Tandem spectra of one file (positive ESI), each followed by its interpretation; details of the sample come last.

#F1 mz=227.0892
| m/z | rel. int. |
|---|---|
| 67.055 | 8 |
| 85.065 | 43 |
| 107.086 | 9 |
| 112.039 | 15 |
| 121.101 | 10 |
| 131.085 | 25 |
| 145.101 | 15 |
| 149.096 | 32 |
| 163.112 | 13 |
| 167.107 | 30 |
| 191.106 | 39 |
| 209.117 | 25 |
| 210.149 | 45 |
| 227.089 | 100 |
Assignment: Fragments with one fitting formula: 67.055 C5H7+. Eluted at 106 s.

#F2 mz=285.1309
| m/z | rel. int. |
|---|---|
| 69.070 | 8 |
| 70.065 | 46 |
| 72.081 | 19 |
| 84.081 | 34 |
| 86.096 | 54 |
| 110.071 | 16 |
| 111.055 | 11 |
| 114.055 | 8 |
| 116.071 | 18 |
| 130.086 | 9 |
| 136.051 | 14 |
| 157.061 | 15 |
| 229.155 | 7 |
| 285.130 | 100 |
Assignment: Fragments with one fitting formula: 116.071 C5H10NO2+, 114.055 C5H8NO2+, 111.055 C5H7N2O+, 86.096 C5H12N+, 84.081 C5H10N+, 72.081 C4H10N+, 70.065 C4H8N+, 69.070 C5H9+. Tentative formulas, best first: C10H17N6O4+ 0.48. Eluted at 109 s.

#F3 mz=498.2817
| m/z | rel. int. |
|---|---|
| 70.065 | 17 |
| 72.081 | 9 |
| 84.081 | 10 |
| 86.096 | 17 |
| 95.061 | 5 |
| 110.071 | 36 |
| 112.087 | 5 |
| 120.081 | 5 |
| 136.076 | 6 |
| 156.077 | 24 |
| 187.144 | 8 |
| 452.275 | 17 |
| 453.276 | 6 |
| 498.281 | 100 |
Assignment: Neutral losses: CH2O2 to 452.275. Fragments with one fitting formula: 120.081 C8H10N+, 95.061 C5H7N2+, 86.096 C5H12N+, 84.081 C5H10N+, 72.081 C4H10N+, 70.065 C4H8N+. Tentative formulas, best first: C24H40N3O8+ 0.36; C25H44N3O3S2+ 0.11. Eluted at 127 s.

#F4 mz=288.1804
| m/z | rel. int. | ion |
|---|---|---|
| 70.065 | 31 | C4H8N+ |
| 72.081 | 27 | C4H10N+ |
| 81.070 | 32 | C6H9+ |
| 84.081 | 100 | C5H10N+ |
| 86.096 | 51 | C5H12N+ |
| 107.049 | 48 | C7H7O+ (loss of C7H19NO4) |
| 128.071 | 75 | C6H10NO2+ (loss of C8H16O3) |
| 156.065 | 47 | C7H10NO3+ (loss of C7H16O2) |
| 174.076 | 43 | C7H12NO4+ (loss of C7H14O) |
| 179.107 | 32 | C11H15O2+ (loss of C3H11NO3) |
| 193.123 | 31 | C12H17O2+ (loss of C2H9NO3) |
| 211.133 | 54 | C12H19O3+ (loss of C2H7NO2) |
| 217.122 | 26 | C14H17O2+ (loss of H9NO3) |
| 288.178 | 30 | C14H26NO5+ precursor |
Assignment: Ion formula probably C14H26NO5+. Confidence 0.54. Eluted at 137 s.

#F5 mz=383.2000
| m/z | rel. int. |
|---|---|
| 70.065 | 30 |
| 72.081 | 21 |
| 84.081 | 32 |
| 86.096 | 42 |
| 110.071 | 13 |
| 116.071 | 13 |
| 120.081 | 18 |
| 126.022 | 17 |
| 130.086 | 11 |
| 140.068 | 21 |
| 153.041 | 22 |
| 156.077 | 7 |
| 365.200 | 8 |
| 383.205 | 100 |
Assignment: Fragments with one fitting formula: 120.081 C8H10N+, 116.071 C5H10NO2+, 86.096 C5H12N+, 84.081 C5H10N+, 72.081 C4H10N+, 70.065 C4H8N+. Eluted at 138 s.

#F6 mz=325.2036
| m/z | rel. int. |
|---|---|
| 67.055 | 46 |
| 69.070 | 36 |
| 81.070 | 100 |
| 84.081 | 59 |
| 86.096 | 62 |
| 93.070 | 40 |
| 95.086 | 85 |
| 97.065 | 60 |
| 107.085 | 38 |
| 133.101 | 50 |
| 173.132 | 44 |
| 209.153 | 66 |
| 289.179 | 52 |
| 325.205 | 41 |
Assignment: Fragments with one fitting formula: 173.132 C13H17+, 107.085 C8H11+, 95.086 C7H11+, 93.070 C7H9+, 86.096 C5H12N+, 84.081 C5H10N+, 81.070 C6H9+, 69.070 C5H9+, 67.055 C5H7+. Tentative formulas, best first: C17H30N2O2P+ 0.11. Eluted at 147 s.

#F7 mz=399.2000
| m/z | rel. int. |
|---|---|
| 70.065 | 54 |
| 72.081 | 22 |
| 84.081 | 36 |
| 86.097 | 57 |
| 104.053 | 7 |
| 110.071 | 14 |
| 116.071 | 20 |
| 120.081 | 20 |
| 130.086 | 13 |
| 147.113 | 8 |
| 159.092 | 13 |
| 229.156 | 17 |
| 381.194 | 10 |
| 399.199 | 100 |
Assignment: Fragments with one fitting formula: 159.092 C10H11N2+, 147.113 C6H15N2O2+, 120.081 C8H10N+, 116.071 C5H10NO2+, 86.097 C5H12N+, 84.081 C5H10N+, 72.081 C4H10N+, 70.065 C4H8N+. Eluted at 148 s.

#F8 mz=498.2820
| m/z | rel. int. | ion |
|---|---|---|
| 70.065 | 15 | C4H8N+ |
| 72.081 | 6 | C4H10N+ |
| 84.081 | 5 | C5H10N+ |
| 86.097 | 10 | C5H12N+ |
| 95.060 | 4 |  |
| 110.071 | 33 |  |
| 120.081 | 4 | C8H10N+ |
| 136.076 | 3 | C8H10NO+ |
| 156.077 | 20 |  |
| 263.139 | 5 |  |
| 452.275 | 18 | C21H43NO7P+ (loss of CH2O2) |
| 453.277 | 5 |  |
| 480.270 | 7 | C22H43NO8P+ (loss of H2O) |
| 498.281 | 100 | C22H45NO9P+ precursor |
Assignment: Ion formula probably C22H45NO9P+. The call may need more than this one scan. Confidence 0.59. Eluted at 148 s.

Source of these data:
Species: Mus musculus
Instrument: Q Exactive
Preparation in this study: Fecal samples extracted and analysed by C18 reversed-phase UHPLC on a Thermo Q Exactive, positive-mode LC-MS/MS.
Medium: regular chow diet
Latitude and longitude as deposited: 42.06 N, 87.67 W
Strain: C57BL/6N
Method: C18 RP UHPLC, Q Exactive, positive mode
Time: before sleep disruption
Treatment: control (no sleep disruption)
Material: feces
Project: ONR MouseStudy
